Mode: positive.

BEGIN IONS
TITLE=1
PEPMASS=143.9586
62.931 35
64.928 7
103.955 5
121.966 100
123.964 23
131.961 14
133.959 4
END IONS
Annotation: Reads as inorganic or metal-containing ion. (p = 0.80). RT = 12.1 min

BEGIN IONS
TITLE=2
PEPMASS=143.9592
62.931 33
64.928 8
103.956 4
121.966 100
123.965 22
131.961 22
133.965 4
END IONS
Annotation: Reads as inorganic or metal-containing ion. (p = 0.80). RT = 12.5 min

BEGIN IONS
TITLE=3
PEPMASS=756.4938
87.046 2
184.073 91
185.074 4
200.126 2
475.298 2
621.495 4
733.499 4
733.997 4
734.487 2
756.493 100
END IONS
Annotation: A weak lead: PC 36:8, C44H72NO8P, [M+H-H2O]+. This scan alone may not settle the call. (p = 0.70). RT = 10.3 min

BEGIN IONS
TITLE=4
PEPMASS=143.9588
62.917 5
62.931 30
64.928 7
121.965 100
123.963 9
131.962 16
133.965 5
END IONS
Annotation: Reads as inorganic or metal-containing ion. (p = 0.80). RT = 12.8 min

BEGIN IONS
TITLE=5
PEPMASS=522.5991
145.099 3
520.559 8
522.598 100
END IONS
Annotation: The ion is C36H76N+. This scan alone may not settle the call. RT = 11.6 min

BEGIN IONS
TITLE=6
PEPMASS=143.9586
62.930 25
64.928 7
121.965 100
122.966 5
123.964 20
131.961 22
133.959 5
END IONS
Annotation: Reads as inorganic or metal-containing ion. (p = 0.80). RT = 12.0 min

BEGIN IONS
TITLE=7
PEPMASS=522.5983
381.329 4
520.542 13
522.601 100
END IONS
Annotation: The ion is C36H76N+. This scan alone may not settle the call. RT = 10.9 min

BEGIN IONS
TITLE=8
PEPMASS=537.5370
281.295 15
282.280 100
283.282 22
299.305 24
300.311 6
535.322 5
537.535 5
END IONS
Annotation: Tentatively N-[2-(hexadecanoylamino)ethyl]hexadecanamide, CCCCCCCCCCCCCCCC(=O)NCCNC(=O)CCCCCCCCCCCCCCC or a related isomer (C34H68N2O2, [M+H]+). (p = 0.68). RT = 12.0 min.
Candidates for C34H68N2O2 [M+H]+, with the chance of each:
- N-[2-(hexadecanoylamino)ethyl]hexadecanamide, CCCCCCCCCCCCCCCC(=O)NCCNC(=O)CCCCCCCCCCCCCCC 0.68
- not listed 0.32
Assigned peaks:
- m/z 281.295 C18H37N2+
- m/z 282.280 C18H36NO+
- m/z 299.305 C18H39N2O+
- m/z 537.535 C34H69N2O2+ precursor

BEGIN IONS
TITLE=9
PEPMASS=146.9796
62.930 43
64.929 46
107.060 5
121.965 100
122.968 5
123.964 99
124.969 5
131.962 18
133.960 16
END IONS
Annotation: Reads as inorganic or metal-containing ion. (p = 0.80). RT = 13.0 min

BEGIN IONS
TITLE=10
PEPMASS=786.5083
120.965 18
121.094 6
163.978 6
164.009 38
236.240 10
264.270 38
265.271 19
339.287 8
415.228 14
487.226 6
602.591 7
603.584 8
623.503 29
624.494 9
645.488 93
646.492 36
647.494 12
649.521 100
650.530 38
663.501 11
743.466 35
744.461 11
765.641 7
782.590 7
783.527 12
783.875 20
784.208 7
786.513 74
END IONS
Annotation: Neutral losses: C3H6 to 744.461, C2H8NO4P to 645.488. RT = 11.6 min

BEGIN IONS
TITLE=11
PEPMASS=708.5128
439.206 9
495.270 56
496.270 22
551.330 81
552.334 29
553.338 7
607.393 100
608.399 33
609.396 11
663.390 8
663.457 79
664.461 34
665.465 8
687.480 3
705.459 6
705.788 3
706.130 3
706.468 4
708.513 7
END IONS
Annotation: Neutral losses: C2H7N to 663.457. Ranked ion formulas (unconfirmed): C37H75NO9P+ (score 0.08, explains 80%). RT = 11.8 min

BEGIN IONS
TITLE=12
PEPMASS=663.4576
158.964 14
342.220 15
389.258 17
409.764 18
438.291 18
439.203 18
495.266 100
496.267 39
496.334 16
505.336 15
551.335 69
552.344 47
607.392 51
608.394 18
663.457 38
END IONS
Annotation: The ion is C42H64O4P+. This scan alone may not settle the call. RT = 11.9 min

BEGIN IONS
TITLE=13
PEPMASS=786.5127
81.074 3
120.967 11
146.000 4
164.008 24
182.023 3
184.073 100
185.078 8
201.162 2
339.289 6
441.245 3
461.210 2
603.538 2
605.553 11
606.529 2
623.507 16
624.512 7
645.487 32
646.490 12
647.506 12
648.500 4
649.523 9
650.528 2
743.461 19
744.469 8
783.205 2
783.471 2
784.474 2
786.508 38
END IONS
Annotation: The ion is C43H74NNaO8P+. Likely class: Glycerophospholipids. (p = 0.98). RT = 10.7 min.
Assigned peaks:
- m/z 120.967 C2H2O4P+
- m/z 164.008 C2H8NNaO4P+
- m/z 605.553 C39H73O4+
- m/z 623.507 C41H67O4+
- m/z 743.461 C41H69NaO8P+ (loss of C2H5N)
- m/z 786.508 C43H74NNaO8P+ precursor

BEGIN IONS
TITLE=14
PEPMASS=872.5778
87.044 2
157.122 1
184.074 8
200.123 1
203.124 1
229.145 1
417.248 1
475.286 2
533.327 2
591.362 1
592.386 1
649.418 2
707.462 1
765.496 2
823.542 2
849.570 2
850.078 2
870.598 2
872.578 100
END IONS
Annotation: Best ion formula, uncertain: C50H83NO9P+. This scan alone may not settle the call. (p = 0.70). RT = 10.9 min.
Assigned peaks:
- m/z 87.044 C4H7O2+
- m/z 157.122 C9H17O2+
- m/z 229.145 C12H21O4+
- m/z 872.578 C50H83NO9P+ precursor

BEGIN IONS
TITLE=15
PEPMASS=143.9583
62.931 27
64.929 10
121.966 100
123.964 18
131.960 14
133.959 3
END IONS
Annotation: Reads as inorganic or metal-containing ion. (p = 0.80). RT = 12.1 min

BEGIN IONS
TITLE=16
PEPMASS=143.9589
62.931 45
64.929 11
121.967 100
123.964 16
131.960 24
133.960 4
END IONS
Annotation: Reads as inorganic or metal-containing ion. (p = 0.80). RT = 11.9 min

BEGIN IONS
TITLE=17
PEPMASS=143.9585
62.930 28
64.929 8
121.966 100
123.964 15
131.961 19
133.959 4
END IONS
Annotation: Reads as inorganic or metal-containing ion. (p = 0.80). RT = 12.4 min

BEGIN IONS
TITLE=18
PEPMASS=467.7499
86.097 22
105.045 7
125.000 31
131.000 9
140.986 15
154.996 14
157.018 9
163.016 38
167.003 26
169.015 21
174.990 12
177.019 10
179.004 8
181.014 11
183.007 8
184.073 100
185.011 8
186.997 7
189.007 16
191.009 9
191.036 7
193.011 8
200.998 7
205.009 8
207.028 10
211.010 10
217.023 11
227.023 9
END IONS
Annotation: Fragments with one fitting formula: 86.097 C5H12N+. RT = 10.2 min

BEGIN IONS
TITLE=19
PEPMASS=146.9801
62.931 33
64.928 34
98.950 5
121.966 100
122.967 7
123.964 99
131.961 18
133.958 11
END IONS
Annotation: Reads as inorganic or metal-containing ion. (p = 0.80). RT = 12.5 min

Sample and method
Source given for the study: food metagenome
Instrument: maXis
Setting: solid material, frozen
Extract: ethanol-water (19:1)
Material: Trout_raw
Method: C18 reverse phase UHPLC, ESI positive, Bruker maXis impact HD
Project: GFOP - Food - Beverage - Data set 1
Keywords: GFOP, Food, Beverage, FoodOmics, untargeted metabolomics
